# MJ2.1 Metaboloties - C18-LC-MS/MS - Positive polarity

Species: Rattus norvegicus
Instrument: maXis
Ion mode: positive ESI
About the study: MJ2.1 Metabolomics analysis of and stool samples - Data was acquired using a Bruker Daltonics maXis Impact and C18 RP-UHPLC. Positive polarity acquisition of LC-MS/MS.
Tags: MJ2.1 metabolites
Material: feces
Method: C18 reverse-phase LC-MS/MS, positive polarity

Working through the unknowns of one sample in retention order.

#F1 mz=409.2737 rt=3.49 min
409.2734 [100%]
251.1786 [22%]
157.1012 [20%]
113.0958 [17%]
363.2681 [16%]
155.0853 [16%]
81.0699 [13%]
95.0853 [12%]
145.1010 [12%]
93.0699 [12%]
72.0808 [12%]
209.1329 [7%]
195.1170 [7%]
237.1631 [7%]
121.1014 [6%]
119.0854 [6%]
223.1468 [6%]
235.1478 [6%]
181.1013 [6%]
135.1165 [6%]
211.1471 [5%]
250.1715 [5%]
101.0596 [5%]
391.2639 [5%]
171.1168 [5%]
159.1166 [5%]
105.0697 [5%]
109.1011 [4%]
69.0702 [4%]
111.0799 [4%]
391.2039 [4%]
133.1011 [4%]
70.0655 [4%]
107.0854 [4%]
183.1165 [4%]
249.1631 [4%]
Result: Losses from the precursor: H2O to 391.2639, CH2O2 to 363.2681. Fragments with one fitting formula: 171.1168 C13H15+, 159.1166 C12H15+, 157.1012 C12H13+, 155.0853 C12H11+, 145.1010 C11H13+, 135.1165 C10H15+, 133.1011 C10H13+, 121.1014 C9H13+, 119.0854 C9H11+, 109.1011 C8H13+, 107.0854 C8H11+, 105.0697 C8H9+, 95.0853 C7H11+, 93.0699 C7H9+, 81.0699 C6H9+, 72.0808 C4H10N+, 70.0655 C4H8N+, 69.0702 C5H9+. Possible markers: 70.0655 (proline immonium).

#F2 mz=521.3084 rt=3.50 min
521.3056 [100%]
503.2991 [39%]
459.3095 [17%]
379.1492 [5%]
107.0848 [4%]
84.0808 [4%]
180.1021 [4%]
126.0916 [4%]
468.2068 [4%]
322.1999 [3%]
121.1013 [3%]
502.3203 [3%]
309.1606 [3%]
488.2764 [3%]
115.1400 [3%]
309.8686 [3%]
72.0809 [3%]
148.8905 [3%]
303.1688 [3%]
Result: Losses from the precursor: H2O to 503.2991. Fragments with one fitting formula: 126.0916 C7H12NO+, 121.1013 C9H13+, 107.0848 C8H11+, 84.0808 C5H10N+, 72.0809 C4H10N+.

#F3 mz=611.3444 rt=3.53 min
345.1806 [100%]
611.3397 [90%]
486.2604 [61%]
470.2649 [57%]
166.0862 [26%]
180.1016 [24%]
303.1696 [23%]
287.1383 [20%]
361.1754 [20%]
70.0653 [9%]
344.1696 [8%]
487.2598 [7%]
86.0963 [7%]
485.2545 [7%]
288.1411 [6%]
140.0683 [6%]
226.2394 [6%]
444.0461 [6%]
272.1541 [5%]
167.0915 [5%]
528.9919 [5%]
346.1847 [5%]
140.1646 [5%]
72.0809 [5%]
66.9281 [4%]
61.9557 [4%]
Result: Fragments with one fitting formula: 86.0963 C5H12N+, 70.0653 C4H8N+.

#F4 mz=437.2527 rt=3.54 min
437.2537 [100%] = precursor
291.1580 [33%] = C17H23O4+
401.2317 [33%] = C24H33O5+ (loss of 2 H2O)
81.0700 [33%] = C6H9+
383.2193 [24%]
419.2429 [15%] = C24H35O6+ (loss of H2O)
105.0699 [15%] = C8H9+
311.1377 [13%]
359.2211 [13%] = C22H31O4+ (loss of C2H6O3)
243.1382 [12%] = C16H19O2+
121.1007 [12%] = C9H13+
119.0854 [12%] = C9H11+
293.1735 [11%] = C17H25O4+
199.1467 [11%]
279.1572 [11%]
95.0855 [11%] = C7H11+
140.0676 [10%]
107.0855 [10%] = C8H11+
312.1434 [10%]
275.1629 [9%] = C17H23O3+
163.1118 [9%] = C11H15O+
111.0803 [9%] = C7H11O+
317.2090 [9%]
133.1018 [9%] = C10H13+
253.1942 [8%] = C19H25+
303.1606 [8%] = C18H23O4+
273.1465 [8%]
211.1480 [8%] = C16H19+
93.0700 [8%] = C7H9+
149.0232 [8%] = C8H5O3+
123.0796 [7%] = C8H11O+
161.1324 [7%] = C12H17+
320.7376 [7%]
83.0494 [7%] = C5H7O+
113.0962 [7%] = C7H13O+
109.1011 [7%] = C8H13+
Result: Tentative composition C24H37O7+.

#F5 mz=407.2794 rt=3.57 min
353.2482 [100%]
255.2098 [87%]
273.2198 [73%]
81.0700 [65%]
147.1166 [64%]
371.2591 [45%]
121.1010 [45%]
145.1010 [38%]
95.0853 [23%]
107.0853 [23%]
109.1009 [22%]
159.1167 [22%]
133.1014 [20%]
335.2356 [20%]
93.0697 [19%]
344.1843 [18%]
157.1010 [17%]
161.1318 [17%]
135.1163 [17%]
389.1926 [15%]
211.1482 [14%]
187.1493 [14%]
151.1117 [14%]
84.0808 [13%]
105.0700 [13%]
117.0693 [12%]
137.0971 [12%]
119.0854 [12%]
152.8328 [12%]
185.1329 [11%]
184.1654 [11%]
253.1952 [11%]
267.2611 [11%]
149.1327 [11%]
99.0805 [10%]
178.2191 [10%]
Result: Losses from the precursor: 2 H2O to 371.2591, 3 H2O to 353.2482. Fragments with one fitting formula: 161.1318 C12H17+, 159.1167 C12H15+, 157.1010 C12H13+, 149.1327 C11H17+, 147.1166 C11H15+, 145.1010 C11H13+, 135.1163 C10H15+, 133.1014 C10H13+, 121.1010 C9H13+, 119.0854 C9H11+, 117.0693 C9H9+, 109.1009 C8H13+, 107.0853 C8H11+, 105.0700 C8H9+, 99.0805 C6H11O+, 95.0853 C7H11+, 93.0697 C7H9+, 84.0808 C5H10N+, 81.0700 C6H9+.

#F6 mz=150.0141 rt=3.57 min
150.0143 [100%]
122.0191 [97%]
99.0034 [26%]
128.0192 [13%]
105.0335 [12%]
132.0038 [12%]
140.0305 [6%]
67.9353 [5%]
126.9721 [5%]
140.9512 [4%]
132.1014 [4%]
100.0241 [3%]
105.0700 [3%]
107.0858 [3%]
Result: Likely magnesium adduct ion: MgC4H7O3Na+.

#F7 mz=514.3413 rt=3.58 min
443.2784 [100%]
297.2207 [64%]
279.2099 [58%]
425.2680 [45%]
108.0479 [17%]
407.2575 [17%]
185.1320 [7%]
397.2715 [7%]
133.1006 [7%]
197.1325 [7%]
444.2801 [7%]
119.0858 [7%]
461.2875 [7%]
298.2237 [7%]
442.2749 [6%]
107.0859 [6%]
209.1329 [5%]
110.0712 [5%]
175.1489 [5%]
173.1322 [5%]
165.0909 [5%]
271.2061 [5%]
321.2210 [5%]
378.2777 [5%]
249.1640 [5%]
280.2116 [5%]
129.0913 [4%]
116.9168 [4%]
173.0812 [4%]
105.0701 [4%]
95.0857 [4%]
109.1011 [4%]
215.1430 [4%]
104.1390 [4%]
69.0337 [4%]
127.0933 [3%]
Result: Fragments with one fitting formula: 173.1322 C13H17+, 133.1006 C10H13+, 119.0858 C9H11+, 110.0712 C5H8N3+, 107.0859 C8H11+.

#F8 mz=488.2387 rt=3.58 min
345.1443 [100%] = C18H21N2O5+
180.1019 [69%] = C10H14NO2+
381.2786 [49%]
399.2895 [48%]
148.0758 [29%] = C9H10NO+
166.0860 [29%] = C9H12NO2+
417.3004 [27%]
303.1707 [25%] = C17H23N2O3+
301.1532 [19%] = C17H21N2O3+
194.0812 [17%] = C10H12NO3+
319.1645 [16%] = C17H23N2O4+
129.0908 [15%] = C7H13O2+
346.1486 [15%]
273.1599 [13%] = C16H21N2O2+
182.0814 [13%] = C9H12NO3+
138.0912 [12%] = C8H12NO+
363.1555 [12%] = C18H23N2O6+
350.1416 [11%]
107.0854 [6%] = C8H11+
168.0659 [5%] = C8H10NO3+
157.1009 [5%] = C12H13+
133.1010 [5%] = C10H13+
169.0693 [5%]
347.1525 [5%]
345.1845 [4%] = C24H25O2+
470.2292 [4%] = C25H32N3O6+ (loss of H2O)
81.0699 [4%] = C6H9+
140.0686 [4%]
417.7162 [4%]
121.1011 [4%]
124.0753 [4%]
108.0442 [4%]
109.1007 [4%]
251.1788 [4%]
95.0850 [4%]
119.0851 [4%]
Result: Tentative composition C25H34N3O7+. This scan alone may not settle the call.

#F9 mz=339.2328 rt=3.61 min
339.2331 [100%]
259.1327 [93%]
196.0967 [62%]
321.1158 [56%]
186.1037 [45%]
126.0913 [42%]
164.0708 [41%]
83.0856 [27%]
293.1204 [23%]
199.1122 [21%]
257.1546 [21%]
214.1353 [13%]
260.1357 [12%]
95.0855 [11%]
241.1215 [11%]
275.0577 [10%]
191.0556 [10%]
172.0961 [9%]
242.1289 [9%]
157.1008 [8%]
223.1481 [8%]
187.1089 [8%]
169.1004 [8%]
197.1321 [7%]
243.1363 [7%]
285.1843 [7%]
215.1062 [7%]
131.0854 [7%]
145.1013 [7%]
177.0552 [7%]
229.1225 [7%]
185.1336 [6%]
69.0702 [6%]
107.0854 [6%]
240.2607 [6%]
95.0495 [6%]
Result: Fragments with one fitting formula: 169.1004 C13H13+, 157.1008 C12H13+, 145.1013 C11H13+, 131.0854 C10H11+, 126.0913 C7H12NO+, 107.0854 C8H11+, 95.0855 C7H11+, 95.0495 C6H7O+, 83.0856 C6H11+, 69.0702 C5H9+.

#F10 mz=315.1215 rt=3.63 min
133.0646 [100%] = C9H9O+
149.0595 [37%] = C9H9O2+
297.1124 [26%] = C18H17O4+ (loss of H2O)
269.1899 [22%]
107.0488 [21%] = C7H7O+
93.0700 [19%] = C7H9+
123.0440 [18%] = C7H7O2+
95.0856 [17%] = C7H11+
251.1798 [16%]
105.0700 [16%] = C8H9+
81.0701 [16%] = C6H9+
119.0854 [15%] = C9H11+
145.1012 [14%] = C11H13+
279.1029 [13%] = C18H15O3+ (loss of 2 H2O)
133.1011 [10%] = C10H13+
279.2102 [8%]
315.1225 [8%] = precursor
185.1323 [8%] = C14H17+
143.0855 [8%] = C11H11+
159.1172 [8%] = C12H15+
107.0857 [7%] = C8H11+
83.0856 [7%] = C6H11+
147.1169 [7%] = C11H15+
147.0806 [7%] = C10H11O+
297.2185 [6%]
109.1013 [6%] = C8H13+
199.1472 [6%] = C15H19+
171.1168 [6%] = C13H15+
165.0546 [6%] = C9H9O3+
157.1007 [6%] = C12H13+
135.1167 [5%] = C10H15+
161.1330 [5%]
232.9296 [5%]
215.1430 [5%] = C15H19O+ (loss of C3O4)
297.1835 [5%]
211.1499 [5%]
Result: Ion C18H19O5+, likely [M+H]+ of C18H18O5; structure open. This scan alone may not settle the call.
Chance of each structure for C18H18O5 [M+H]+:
- 5-Hydroxyenterolactone, O=C1OCC(Cc2cccc(O)c2)C1Cc1cc(O)cc(O)c1 (0.15)
- 6-Hydroxyenterolactone, O=C1OCC(Cc2cccc(O)c2)C1Cc1cc(O)ccc1O (0.05)
- 4'-Hydroxyenterolactone, O=C1OCC(Cc2ccc(O)c(O)c2)C1Cc1cccc(O)c1 (0.05)
- 2-Hydroxyenterolactone, O=C1OCC(Cc2cccc(O)c2)C1Cc1cccc(O)c1O (0.03)
- other (0.72)

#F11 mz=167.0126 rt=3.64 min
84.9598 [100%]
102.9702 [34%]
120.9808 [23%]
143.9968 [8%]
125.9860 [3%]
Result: Likely inorganic or metal-containing ion.

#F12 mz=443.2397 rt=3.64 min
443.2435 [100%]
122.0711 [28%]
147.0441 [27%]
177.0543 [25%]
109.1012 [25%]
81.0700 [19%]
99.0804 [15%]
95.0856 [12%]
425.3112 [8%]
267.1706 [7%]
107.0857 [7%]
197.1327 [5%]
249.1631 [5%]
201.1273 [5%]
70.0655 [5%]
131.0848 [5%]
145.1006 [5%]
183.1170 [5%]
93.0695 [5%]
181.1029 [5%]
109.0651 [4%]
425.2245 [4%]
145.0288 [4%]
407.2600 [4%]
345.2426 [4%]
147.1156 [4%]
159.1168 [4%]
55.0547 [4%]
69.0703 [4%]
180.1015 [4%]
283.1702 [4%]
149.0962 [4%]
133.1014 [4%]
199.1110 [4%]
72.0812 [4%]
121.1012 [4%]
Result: Fragments with one fitting formula: 159.1168 C12H15+, 149.0962 C10H13O+, 145.1006 C11H13+, 133.1014 C10H13+, 131.0848 C10H11+, 122.0711 C6H8N3+, 121.1012 C9H13+, 109.1012 C8H13+, 109.0651 C7H9O+, 107.0857 C8H11+, 99.0804 C6H11O+, 95.0856 C7H11+, 93.0695 C7H9+, 81.0700 C6H9+, 72.0812 C4H10N+, 70.0655 C4H8N+, 69.0703 C5H9+, 55.0547 C4H7+. Possible markers: 70.0655 (proline immonium). Ranked ion formulas (unconfirmed): C22H31N6O4+, score 0.20.

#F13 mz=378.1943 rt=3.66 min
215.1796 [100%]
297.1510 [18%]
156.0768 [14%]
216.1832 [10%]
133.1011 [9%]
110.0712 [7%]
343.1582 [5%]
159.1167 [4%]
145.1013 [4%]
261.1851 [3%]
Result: Fragments with one fitting formula: 133.1011 C10H13+, 110.0712 C5H8N3+.

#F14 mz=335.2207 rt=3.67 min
210.1123 [100%]
147.1170 [50%] = C11H15+
244.0970 [45%]
207.1128 [37%]
145.1013 [32%] = C11H13+
299.2003 [30%] = C20H27O2+ (loss of 2 H2O)
253.1947 [28%] = C19H25+ (loss of CH6O4)
271.2048 [25%] = C19H27O+ (loss of CH2O2 + H2O)
81.0700 [23%] = C6H9+
107.0856 [23%] = C8H11+
133.1009 [18%] = C10H13+
302.1624 [17%]
105.0698 [17%] = C8H9+
131.0854 [17%] = C10H11+
121.1008 [17%] = C9H13+
289.2157 [16%] = C19H29O2+ (loss of CH2O2)
95.0854 [16%] = C7H11+
159.1168 [10%] = C12H15+
93.0700 [10%] = C7H9+
83.0858 [10%] = C6H11+
197.1320 [10%]
213.1644 [9%] = C16H21+
126.0912 [9%]
317.2104 [9%] = C20H29O3+ (loss of H2O)
335.2228 [8%] = precursor
119.0857 [7%] = C9H11+
157.1017 [7%] = C12H13+
187.1481 [6%] = C14H19+
193.1214 [6%] = C12H17O2+
121.0646 [6%] = C8H9O+
317.1760 [6%]
109.1010 [6%] = C8H13+
55.0548 [6%] = C4H7+
211.1141 [6%]
255.2113 [6%] = C19H27+ (loss of CH4O4)
211.1493 [6%]
Result: Ion C20H31O4+, likely [M+H]+ of C20H30O4; structure open.

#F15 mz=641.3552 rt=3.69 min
484.2444 [100%] = C26H34N3O6+
498.2602 [44%] = C27H36N3O6+
466.2328 [29%] = C26H32N3O5+
303.1694 [23%] = C17H23N2O3+
168.1018 [13%] = C9H14NO2+
591.3139 [13%]
321.1816 [12%] = C17H25N2O4+
180.1008 [7%]
194.0806 [7%] = C10H12NO3+
499.2623 [7%]
275.1768 [7%] = C16H23N2O2+
150.0903 [6%]
76.9330 [5%]
Result: Tentative composition C34H49N4O8+. Another ion of the same compound would help confirm this.

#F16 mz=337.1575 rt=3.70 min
220.0791 [100%] = C12H14NOS+
319.1474 [44%] = C17H23N2O2S+ (loss of H2O)
211.1155 [10%] = C12H19OS+
194.1178 [9%] = C11H16NO2+
91.0542 [8%] = C7H7+
221.0818 [6%]
126.0912 [4%] = C7H12NO+
212.1280 [4%]
100.0757 [4%]
227.1805 [4%]
95.0854 [4%]
121.1014 [4%]
118.0861 [4%]
208.0798 [3%]
245.1889 [3%]
101.0599 [3%]
105.0698 [3%]
109.1011 [3%]
Result: Ion C17H25N2O3S+, likely [M+H]+ of C17H24N2O3S; structure open. This scan alone may not settle the call.
